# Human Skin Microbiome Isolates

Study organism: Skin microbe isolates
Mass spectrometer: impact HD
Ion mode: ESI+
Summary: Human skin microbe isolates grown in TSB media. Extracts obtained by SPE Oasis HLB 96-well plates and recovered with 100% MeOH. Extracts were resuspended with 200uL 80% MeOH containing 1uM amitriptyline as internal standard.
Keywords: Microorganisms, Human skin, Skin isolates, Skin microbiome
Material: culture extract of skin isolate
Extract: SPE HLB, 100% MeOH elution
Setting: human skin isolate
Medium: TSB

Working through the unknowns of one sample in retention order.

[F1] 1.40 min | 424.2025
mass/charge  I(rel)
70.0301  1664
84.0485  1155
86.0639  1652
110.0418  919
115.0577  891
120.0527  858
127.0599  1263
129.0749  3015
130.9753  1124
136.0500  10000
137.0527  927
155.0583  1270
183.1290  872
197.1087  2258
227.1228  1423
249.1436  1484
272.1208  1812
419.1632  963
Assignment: Fragments with one fitting formula: 136.0500 C6H6N3O+.

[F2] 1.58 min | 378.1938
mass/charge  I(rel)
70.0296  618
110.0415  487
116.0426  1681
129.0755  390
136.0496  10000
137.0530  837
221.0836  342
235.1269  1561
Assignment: Reads as magnesium adduct ion (MgC11H31N4O7Na+).

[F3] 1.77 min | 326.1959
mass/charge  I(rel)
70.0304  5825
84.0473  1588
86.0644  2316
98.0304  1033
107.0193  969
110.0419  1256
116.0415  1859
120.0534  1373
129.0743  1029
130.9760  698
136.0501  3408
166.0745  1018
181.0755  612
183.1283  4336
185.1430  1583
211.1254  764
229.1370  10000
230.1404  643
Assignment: Fragments with one fitting formula: 136.0501 C6H6N3O+.

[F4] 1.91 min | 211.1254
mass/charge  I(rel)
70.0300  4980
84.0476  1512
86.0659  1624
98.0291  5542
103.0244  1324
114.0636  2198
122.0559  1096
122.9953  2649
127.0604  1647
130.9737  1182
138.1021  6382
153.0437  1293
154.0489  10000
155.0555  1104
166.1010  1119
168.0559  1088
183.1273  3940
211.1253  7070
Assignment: No annotation.

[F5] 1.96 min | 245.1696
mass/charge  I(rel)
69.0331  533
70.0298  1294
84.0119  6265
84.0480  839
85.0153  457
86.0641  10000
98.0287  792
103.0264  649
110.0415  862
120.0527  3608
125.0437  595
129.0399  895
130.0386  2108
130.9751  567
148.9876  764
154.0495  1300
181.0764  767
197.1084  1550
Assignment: Fragments with one fitting formula: 69.0331 C4H5O+.

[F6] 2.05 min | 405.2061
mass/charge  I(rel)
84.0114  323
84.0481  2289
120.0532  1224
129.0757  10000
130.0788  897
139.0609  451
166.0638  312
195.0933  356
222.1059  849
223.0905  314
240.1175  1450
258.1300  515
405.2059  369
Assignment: Reads as magnesium adduct ion (MgC14H34N2O8Na+).

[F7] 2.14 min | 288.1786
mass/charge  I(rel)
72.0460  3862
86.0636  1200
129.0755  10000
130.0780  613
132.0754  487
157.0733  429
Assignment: Reads as magnesium adduct ion (MgC13H28O5+).

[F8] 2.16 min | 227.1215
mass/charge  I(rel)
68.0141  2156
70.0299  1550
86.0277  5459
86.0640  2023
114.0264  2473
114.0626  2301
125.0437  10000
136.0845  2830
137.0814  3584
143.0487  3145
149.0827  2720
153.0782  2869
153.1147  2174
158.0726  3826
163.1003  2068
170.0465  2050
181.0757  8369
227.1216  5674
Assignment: No annotation.

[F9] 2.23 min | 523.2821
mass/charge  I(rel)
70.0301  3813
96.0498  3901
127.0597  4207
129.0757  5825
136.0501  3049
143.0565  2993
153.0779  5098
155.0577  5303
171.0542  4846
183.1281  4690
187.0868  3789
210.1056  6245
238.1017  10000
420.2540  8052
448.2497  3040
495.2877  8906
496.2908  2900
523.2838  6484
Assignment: Mass differences fit C2H5NO2 to 448.2497. Fragments with one fitting formula: 136.0501 C6H6N3O+.

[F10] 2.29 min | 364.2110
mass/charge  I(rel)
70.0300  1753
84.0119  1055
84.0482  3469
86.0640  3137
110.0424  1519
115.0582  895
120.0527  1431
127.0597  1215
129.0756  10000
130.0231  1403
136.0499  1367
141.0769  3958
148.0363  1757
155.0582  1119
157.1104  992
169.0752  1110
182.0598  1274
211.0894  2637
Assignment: Fragments with one fitting formula: 141.0769 C5H9N4O+.

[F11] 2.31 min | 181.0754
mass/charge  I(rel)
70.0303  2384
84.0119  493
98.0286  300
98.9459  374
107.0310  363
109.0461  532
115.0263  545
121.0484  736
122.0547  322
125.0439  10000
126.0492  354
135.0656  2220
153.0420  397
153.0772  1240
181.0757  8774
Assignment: Not annotated.

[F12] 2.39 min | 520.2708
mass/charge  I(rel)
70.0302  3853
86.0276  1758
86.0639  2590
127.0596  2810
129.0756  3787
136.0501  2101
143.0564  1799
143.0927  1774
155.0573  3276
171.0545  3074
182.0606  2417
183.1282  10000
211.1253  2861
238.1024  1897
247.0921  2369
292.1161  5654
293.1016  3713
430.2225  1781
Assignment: Fragments with one fitting formula: 143.0927 C5H11N4O+, 136.0501 C6H6N3O+.

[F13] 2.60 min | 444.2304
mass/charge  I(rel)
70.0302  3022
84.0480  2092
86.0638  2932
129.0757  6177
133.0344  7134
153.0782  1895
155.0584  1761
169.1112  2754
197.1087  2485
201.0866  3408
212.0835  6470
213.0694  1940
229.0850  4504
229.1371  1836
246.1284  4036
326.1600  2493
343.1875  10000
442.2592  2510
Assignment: No confident match or formula.

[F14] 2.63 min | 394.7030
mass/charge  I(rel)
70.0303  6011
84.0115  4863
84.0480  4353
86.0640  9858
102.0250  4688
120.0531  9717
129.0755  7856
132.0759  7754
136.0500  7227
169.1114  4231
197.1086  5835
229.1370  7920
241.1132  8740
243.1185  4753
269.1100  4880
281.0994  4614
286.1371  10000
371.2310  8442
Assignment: Fragments with one fitting formula: 136.0500 C6H6N3O+.

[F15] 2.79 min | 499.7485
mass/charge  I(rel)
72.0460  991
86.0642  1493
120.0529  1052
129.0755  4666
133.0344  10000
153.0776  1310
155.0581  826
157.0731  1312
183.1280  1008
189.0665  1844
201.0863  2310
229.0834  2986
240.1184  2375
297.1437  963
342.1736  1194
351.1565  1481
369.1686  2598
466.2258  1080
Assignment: Fragments with one fitting formula: 153.0776 C6H9N4O+.

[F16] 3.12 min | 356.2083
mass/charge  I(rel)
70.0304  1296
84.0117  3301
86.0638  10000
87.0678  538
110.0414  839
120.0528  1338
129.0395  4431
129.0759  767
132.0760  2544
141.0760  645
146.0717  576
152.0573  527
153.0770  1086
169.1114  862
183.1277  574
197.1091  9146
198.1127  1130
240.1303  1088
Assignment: Fragments with one fitting formula: 153.0770 C6H9N4O+, 146.0717 C8H8N3+.

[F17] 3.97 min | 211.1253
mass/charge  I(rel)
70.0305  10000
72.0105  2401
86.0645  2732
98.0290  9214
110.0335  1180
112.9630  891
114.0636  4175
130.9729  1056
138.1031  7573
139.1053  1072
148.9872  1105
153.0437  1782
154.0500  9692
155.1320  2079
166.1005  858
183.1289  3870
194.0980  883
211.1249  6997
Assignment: Mass differences fit CO to 183.1289.

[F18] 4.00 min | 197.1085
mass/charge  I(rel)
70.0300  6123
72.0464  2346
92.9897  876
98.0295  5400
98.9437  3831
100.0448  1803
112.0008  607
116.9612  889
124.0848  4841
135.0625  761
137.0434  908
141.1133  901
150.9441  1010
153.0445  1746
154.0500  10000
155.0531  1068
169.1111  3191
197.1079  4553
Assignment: Unknown.

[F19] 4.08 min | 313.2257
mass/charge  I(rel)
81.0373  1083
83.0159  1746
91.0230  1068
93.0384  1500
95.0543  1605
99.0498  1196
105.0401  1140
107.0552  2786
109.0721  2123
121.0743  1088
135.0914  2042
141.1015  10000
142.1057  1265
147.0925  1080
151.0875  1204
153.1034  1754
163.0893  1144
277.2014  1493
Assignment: Fragments with one fitting formula: 135.0914 C8H11N2+.

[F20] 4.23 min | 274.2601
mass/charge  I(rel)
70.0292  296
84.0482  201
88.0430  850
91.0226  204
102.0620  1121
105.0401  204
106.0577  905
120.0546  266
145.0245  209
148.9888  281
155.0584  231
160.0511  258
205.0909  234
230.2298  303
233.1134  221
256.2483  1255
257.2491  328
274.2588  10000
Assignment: Mass differences fit H2O to 256.2483. Fragments with one fitting formula: 70.0292 C3H4NO+.

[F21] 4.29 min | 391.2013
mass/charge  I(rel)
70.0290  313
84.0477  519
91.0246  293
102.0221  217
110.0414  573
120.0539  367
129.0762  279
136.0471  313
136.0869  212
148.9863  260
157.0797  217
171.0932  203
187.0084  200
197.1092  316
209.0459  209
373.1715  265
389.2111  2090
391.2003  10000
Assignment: Fragments with one fitting formula: 136.0869 C7H10N3+, 70.0290 C3H4NO+.

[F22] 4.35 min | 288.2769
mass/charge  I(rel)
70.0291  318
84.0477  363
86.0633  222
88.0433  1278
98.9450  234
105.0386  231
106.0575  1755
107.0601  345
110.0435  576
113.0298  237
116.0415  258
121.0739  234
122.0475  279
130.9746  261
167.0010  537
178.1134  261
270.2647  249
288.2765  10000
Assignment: Mass differences fit H2O to 270.2647. Fragments with one fitting formula: 70.0291 C3H4NO+.

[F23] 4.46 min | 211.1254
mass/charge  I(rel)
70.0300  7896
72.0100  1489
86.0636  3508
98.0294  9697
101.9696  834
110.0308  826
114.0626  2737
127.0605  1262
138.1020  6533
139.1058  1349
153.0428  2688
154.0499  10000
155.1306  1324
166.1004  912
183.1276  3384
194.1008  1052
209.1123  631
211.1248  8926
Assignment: Unknown.

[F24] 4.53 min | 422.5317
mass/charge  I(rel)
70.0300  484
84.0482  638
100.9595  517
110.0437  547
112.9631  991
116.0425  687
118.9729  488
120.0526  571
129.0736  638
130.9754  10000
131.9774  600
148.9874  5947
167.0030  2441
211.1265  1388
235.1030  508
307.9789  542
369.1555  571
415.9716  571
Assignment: Reads as inorganic or metal-containing ion.

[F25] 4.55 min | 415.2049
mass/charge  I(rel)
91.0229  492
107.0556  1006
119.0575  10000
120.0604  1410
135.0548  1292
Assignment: Fragments with one fitting formula: 135.0548 C7H7N2O+. Formula candidates: C23H31N2O3S+ (score 0.21, explains 65%).
